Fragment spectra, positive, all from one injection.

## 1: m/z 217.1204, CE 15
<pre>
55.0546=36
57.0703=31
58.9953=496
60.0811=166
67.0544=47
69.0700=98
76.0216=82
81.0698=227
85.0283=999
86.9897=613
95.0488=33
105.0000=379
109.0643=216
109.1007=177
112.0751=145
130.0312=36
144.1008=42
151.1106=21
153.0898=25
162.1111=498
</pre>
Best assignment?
Small ions: 85.0283 C4H5O2+, 81.0698 C6H9+, 69.0700 C5H9+, 60.0811 C3H10N+. Often a marker: 85.0283 (the acylcarnitine marker); isomers are possible. No confident formula. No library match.

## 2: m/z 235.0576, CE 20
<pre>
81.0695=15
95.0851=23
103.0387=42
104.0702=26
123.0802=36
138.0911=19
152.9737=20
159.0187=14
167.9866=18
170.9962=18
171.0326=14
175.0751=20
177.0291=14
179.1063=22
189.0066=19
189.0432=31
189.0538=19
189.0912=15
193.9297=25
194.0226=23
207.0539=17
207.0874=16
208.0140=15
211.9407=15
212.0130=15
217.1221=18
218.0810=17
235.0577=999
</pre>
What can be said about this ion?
Small ions: 123.0802 C8H11O+, 103.0387 C4H7O3+. No confident formula. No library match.

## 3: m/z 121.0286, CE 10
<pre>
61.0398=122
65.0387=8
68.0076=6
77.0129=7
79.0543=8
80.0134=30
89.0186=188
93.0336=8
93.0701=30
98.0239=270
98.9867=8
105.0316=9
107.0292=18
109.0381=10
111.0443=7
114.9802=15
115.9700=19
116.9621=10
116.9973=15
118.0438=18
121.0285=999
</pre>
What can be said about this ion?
Composition C7H5O2+; not identified further.

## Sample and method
Source given for the study: Homo sapiens
Project: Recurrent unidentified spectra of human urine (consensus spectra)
